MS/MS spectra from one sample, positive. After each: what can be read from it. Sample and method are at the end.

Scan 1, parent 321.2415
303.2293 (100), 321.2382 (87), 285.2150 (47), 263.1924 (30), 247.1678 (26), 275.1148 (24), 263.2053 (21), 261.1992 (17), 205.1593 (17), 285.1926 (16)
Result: Losses from the precursor: H2O to 303.2293. Formula: undetermined. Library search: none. Observed at 17.4 min.

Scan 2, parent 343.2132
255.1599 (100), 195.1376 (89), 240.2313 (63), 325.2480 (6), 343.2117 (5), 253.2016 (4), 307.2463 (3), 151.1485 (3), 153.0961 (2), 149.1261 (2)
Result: Candidate ion formulas, none certain: C17H32N2O3P+ 0.19. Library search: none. Observed at 17.6 min.

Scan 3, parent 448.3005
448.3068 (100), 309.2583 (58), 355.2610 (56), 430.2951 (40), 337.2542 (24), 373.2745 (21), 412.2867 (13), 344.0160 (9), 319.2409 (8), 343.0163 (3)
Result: Ion C26H42NO5+, likely [M+H]+ of C26H41NO5; structure open. Likely class: Steroids and steroid derivatives. Estimated probability 0.89. Observed at 17.6 min.
Possible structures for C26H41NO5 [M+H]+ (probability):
0.16 CC(CCC(=O)NCC(=O)O)C1CCC2C3CCC4CC(O)CCC4(C)C3CC(=O)C12C (in silico)
0.84 not listed
Assigned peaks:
309.2583: C23H33+
319.2409: C24H31+
337.2542: C24H33O+
355.2610: C24H35O2+ (loss of C2H7NO3)
373.2745: C24H37O3+ (loss of C2H5NO2)
412.2867: C26H38NO3+ (loss of 2 H2O)
430.2951: C26H40NO4+ (loss of H2O)
448.3068: precursor

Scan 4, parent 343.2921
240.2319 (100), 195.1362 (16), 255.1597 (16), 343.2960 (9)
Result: Tentative composition C19H39N2O3+. Estimated probability 0.81. Observed at 17.6 min.
Assigned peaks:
240.2319: C15H30NO+
343.2960: precursor

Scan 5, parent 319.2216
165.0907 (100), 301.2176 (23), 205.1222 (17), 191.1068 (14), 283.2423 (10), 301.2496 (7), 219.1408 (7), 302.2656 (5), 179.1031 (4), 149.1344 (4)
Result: Candidate ion formulas, none certain: C15H31N2O5+ 0.09. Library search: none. Observed at 17.6 min.

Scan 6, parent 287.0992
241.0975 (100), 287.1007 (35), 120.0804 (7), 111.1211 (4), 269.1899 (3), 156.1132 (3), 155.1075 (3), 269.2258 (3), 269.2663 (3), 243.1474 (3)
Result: Candidate ion formulas, none certain: C15H15N2O4+ 0.34. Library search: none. Observed at 17.7 min.

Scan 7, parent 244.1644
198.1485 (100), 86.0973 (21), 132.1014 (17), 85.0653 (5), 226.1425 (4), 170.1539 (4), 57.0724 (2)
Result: Candidate ion formulas, none certain: C11H22N3O3+ 0.58. If right, neutral C11H21N3O3, [M+H]+. If C11H22N3O3+: peaks explained: 132.1014 C6H14NO2+, 86.0973 C5H12N+, 85.0653 C5H9O+. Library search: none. Observed at 17.7 min.

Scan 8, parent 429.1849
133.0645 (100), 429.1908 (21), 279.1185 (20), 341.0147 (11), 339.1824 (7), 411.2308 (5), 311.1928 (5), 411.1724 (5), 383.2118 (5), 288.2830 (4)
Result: Tentative composition C24H29O7+. This ion alone may not settle the call. Estimated probability 0.65. Observed at 17.8 min.
Assigned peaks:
133.0645: C9H9O+
279.1185: C22H15+
429.1908: precursor

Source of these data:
Sample origin: Aspergillus sydowii
MS platform: TripleTOF 5600
Sample: strain: EXF-12860; method: TripleTOF 5600+ positive, Phenyl-Hexyl nanoLC; time: 4 days; treatment: 1 M NaCl (optimal); material: culture supernatant
Dataset: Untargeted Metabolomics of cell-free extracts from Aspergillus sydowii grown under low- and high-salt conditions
